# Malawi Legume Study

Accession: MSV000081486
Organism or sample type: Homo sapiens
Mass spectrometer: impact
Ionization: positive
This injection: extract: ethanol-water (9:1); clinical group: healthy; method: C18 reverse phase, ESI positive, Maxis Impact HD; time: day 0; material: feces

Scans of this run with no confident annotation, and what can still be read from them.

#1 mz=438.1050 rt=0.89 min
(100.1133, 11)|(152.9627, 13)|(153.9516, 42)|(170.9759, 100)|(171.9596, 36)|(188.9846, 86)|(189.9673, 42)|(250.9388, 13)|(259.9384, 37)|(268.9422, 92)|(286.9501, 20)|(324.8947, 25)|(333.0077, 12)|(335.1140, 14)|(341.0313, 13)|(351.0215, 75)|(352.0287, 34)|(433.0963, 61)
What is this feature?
Small ions: 100.1133 C6H14N+.

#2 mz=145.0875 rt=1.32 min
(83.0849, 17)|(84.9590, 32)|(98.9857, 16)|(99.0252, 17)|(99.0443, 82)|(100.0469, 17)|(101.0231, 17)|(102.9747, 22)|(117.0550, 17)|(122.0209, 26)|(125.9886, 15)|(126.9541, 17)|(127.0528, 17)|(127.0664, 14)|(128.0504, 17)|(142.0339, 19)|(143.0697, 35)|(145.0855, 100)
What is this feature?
Neutral losses: C2H4 to 117.0550. Small ions: 117.0550 C5H9O3+, 101.0231 C4H5O3+, 83.0849 C6H11+.

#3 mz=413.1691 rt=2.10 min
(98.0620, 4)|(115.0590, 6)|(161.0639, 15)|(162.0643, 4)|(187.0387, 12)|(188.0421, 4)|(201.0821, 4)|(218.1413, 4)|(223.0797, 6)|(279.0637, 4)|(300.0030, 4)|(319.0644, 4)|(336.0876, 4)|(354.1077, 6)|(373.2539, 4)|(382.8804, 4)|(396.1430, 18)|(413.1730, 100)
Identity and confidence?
Neutral losses: NH3 to 396.1430. Tentative formulas, best first: C14H29N4O8S+ 0.18.

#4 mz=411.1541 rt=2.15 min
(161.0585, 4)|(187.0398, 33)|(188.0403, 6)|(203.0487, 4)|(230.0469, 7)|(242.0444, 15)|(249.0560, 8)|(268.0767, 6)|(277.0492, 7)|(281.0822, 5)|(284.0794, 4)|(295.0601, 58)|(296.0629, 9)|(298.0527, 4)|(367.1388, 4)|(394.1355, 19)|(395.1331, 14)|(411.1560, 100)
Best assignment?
Tentative composition C22H23N2O6+. Confidence 0.51.
Peak assignments: 411.1560 = C22H23N2O6+ (precursor); 295.0601 = C17H11O5+; 281.0822 = C17H13O4+; 277.0492 = C17H9O4+; 268.0767 = C19H10NO+; 249.0560 = C16H9O3+; 242.0444 = C13H8NO4+; 187.0398 = C11H7O3+; 161.0585 = C10H9O2+

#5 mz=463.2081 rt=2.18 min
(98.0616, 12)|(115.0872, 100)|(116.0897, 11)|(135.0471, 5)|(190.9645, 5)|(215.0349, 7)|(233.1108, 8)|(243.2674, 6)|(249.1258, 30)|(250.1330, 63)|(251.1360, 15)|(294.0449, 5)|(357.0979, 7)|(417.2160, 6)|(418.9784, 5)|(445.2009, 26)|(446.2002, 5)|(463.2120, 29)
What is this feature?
Small ions: 115.0872 C5H11N2O+. Tentative formulas, best first: C19H32N6NaO4S+ 0.38.

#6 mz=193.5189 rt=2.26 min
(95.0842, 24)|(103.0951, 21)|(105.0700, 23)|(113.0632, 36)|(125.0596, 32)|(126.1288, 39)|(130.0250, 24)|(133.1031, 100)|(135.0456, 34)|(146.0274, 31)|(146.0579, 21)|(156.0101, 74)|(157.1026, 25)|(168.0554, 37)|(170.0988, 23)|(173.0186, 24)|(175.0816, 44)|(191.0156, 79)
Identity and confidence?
Not annotated.

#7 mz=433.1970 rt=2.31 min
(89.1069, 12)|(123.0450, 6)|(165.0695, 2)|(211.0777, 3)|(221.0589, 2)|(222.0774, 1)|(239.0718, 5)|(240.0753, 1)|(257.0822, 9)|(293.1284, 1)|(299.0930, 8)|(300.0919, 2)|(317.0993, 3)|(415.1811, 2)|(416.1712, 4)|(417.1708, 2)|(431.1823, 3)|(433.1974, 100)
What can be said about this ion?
Neutral losses: NH3 to 416.1712. Small ions: 123.0450 C7H7O2+, 89.1069 C4H13N2+. Tentative formulas, best first: C26H29N2O2S+ 0.12.

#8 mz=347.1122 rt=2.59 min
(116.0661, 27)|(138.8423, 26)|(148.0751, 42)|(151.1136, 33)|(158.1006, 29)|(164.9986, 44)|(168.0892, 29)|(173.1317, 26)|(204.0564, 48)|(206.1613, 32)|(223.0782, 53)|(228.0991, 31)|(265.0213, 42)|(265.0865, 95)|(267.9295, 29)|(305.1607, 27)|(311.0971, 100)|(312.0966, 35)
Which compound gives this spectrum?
Tentative composition C18H19O7+.

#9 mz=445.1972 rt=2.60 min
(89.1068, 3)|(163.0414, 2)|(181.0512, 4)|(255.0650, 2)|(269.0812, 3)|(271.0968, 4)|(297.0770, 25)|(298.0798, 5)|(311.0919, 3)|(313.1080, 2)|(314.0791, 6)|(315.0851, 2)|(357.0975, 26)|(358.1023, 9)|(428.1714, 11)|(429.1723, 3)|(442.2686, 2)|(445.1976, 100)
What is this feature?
Neutral losses: NH3 to 428.1714. Tentative formulas, best first: C23H29N2O7+ 0.75. Assuming C23H29N2O7+: assigned ions: 428.1714 C23H26NO7+, 357.0975 C19H17O7+, 313.1080 C18H17O5+, 311.0919 C18H15O5+, 297.0770 C17H13O5+, 271.0968 C16H15O4+, 269.0812 C16H13O4+, 255.0650 C15H11O4+, 89.1068 C4H13N2+.

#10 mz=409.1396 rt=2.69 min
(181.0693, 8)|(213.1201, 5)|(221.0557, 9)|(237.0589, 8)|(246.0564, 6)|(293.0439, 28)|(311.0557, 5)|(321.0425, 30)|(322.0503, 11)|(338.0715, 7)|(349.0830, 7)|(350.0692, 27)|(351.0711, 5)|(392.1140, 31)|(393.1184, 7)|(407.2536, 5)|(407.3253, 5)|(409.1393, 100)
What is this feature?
Neutral losses: NH3 to 392.1140. Tentative formulas, best first: C17H26N2NaO6S+ 0.13.

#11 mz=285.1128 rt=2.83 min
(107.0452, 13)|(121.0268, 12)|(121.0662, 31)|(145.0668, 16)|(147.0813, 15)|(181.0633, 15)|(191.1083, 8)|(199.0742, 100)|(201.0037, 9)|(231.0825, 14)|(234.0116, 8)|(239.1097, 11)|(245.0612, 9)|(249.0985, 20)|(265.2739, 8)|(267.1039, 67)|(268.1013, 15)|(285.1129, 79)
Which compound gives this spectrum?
Likely formula C17H16O4 ([M+H]+, ion C17H17O4+). Confidence 0.83.
Peak assignments: 285.1129 = C17H17O4+ (precursor); 267.1039 = C17H15O3+; 199.0742 = C13H11O2+; 147.0813 = C10H11O+

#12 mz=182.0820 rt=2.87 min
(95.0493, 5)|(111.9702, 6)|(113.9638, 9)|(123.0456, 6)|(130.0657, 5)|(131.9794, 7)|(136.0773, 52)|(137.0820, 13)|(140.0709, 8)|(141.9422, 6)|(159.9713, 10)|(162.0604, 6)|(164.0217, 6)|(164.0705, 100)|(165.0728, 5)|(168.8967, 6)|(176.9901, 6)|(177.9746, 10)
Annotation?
Likely formula C9H11NO3 ([M+H]+, ion C9H12NO3+). A better scan would help confirm this. Confidence 0.89.
Peak assignments: 164.0705 = C9H10NO2+; 140.0709 = C7H10NO2+; 95.0493 = C6H7O+

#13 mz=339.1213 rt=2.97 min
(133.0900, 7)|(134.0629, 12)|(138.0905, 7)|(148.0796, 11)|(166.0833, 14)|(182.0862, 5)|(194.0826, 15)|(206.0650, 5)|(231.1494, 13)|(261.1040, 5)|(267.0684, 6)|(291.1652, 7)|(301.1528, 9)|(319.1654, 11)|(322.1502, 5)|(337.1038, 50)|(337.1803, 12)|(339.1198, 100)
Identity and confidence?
The ion is C18H20NaO5+. Another ion of the same compound would help confirm this.

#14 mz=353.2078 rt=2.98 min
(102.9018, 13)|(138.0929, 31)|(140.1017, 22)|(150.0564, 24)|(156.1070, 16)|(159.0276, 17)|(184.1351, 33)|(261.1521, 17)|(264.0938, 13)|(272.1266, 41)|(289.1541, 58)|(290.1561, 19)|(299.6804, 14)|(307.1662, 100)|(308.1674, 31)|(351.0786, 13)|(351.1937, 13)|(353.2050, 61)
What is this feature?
Neutral losses: C2H6O to 307.1662. Tentative formulas, best first: C18H29N2O5+ 0.09.

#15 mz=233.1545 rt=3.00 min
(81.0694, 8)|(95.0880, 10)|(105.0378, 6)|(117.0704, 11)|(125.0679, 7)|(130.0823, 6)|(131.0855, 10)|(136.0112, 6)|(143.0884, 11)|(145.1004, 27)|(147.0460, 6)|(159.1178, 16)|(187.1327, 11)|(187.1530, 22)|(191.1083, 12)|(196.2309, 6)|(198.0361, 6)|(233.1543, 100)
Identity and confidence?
The ion is C15H21O2+.

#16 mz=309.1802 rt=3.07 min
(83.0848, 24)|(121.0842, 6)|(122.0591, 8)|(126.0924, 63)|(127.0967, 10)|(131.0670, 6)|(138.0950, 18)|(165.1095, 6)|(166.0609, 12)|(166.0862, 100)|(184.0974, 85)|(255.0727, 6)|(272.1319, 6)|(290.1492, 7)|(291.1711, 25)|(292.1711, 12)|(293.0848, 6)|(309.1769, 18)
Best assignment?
Tentative composition C16H25N2O4+. Confidence 0.83.
Peak assignments: 291.1711 = C16H23N2O3+; 184.0974 = C9H14NO3+; 166.0862 = C9H12NO2+; 126.0924 = C7H12NO+; 122.0591 = C7H8NO+; 83.0848 = C6H11+

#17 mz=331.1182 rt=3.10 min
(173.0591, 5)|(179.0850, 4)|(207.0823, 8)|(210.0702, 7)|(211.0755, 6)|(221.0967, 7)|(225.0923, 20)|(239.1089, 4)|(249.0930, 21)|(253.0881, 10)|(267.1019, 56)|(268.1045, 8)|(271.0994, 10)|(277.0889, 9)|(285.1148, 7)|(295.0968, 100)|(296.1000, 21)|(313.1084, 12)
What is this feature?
Likely formula C18H18O6 ([M+H]+, ion C18H19O6+). Confidence 0.89.
Peak assignments: 313.1084 = C18H17O5+; 295.0968 = C18H15O4+; 267.1019 = C17H15O3+; 253.0881 = C16H13O3+; 249.0930 = C17H13O2+; 225.0923 = C15H13O2+; 221.0967 = C16H13O+; 211.0755 = C14H11O2+; 179.0850 = C14H11+; 173.0591 = C11H9O2+
Structure candidates for C18H18O6 [M+H]+, most likely first: O=C(O)CCc1ccc(O)c(-c2cc(CCC(=O)O)ccc2O)c1, p=26%; O=C(O)CCc1ccc(Oc2cc(CCC(=O)O)ccc2O)cc1, p=8%; other, p=66%

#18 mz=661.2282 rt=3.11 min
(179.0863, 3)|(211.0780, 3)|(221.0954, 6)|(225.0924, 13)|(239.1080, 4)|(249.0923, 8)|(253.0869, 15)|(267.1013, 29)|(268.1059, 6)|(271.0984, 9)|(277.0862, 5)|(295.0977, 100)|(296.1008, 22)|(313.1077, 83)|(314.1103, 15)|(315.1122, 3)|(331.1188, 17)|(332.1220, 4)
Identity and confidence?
Tentative composition C36H37O12+. Confidence 0.66.
Peak assignments: 331.1188 = C18H19O6+; 313.1077 = C18H17O5+; 295.0977 = C18H15O4+; 277.0862 = C18H13O3+; 271.0984 = C16H15O4+; 267.1013 = C17H15O3+; 253.0869 = C16H13O3+; 249.0923 = C17H13O2+; 239.1080 = C16H15O2+; 225.0924 = C15H13O2+; 221.0954 = C16H13O+

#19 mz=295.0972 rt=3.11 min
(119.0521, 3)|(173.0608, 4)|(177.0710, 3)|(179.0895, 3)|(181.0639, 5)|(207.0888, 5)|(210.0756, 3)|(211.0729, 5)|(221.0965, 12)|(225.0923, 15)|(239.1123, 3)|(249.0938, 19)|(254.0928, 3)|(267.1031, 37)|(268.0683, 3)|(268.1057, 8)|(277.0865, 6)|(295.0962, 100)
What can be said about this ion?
Likely formula C18H14O4 ([M+H]+, ion C18H15O4+). Confidence 0.82.
Peak assignments: 295.0962 = C18H15O4+ (precursor); 277.0865 = C18H13O3+; 267.1031 = C17H15O3+; 225.0923 = C15H13O2+; 221.0965 = C16H13O+; 181.0639 = C13H9O+; 177.0710 = C14H9+; 173.0608 = C11H9O2+

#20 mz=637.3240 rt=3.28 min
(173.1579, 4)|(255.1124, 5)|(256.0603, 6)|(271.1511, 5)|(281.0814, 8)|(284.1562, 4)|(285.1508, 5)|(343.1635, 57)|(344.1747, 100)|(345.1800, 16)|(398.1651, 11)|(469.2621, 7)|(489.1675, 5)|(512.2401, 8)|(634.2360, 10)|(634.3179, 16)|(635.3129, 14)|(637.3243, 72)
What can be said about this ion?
Tentative composition C34H45N4O8+. Another ion of the same compound would help confirm this. Confidence 0.60.
Peak assignments: 637.3243 = C34H45N4O8+ (precursor); 344.1747 = C22H22N3O+; 271.1511 = C9H23N2O7+; 256.0603 = C14H10NO4+; 255.1124 = C15H15N2O2+

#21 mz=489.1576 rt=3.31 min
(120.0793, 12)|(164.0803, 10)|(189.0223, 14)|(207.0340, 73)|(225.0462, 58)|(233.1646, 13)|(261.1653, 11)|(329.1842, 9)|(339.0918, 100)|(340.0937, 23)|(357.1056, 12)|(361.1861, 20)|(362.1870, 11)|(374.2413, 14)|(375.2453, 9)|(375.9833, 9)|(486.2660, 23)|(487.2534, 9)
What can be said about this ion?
Reads as siloxane background ion. A better scan would help confirm this. Confidence 0.93.

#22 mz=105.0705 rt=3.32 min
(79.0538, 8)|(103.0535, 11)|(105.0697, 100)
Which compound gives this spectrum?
The ion is C8H9+.

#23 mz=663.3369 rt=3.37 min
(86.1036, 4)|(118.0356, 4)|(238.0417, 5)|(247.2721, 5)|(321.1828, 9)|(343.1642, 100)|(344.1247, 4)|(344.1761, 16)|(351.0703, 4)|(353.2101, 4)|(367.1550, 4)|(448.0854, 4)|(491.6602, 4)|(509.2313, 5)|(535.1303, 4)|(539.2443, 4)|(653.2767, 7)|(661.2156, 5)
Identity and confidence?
Likely formula C17H24N2O4 ([2M+Na]+, ion C34H48N4NaO8+). Another ion of the same compound would help confirm this. Confidence 0.86.

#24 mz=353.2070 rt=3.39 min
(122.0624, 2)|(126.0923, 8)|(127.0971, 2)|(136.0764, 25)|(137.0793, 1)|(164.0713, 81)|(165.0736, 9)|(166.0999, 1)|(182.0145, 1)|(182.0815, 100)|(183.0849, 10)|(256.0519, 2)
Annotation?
Tentative composition C18H29N2O5+. Confidence 0.71.
Peak assignments: 182.0815 = C9H12NO3+; 164.0713 = C9H10NO2+; 136.0764 = C8H10NO+; 126.0923 = C7H12NO+

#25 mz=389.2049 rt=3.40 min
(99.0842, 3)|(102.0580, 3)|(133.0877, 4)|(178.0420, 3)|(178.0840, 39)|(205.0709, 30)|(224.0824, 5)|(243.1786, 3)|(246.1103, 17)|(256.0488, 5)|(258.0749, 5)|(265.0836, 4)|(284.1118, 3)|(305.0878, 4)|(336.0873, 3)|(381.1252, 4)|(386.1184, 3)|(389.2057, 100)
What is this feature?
Tentative composition C19H30N2NaO5+. Another ion of the same compound would help confirm this. Confidence 0.66.
Peak assignments: 389.2057 = C19H30N2NaO5+ (precursor); 258.0749 = C12H13NNaO4+; 246.1103 = C12H17NNaO3+; 178.0840 = C8H13NNaO2+
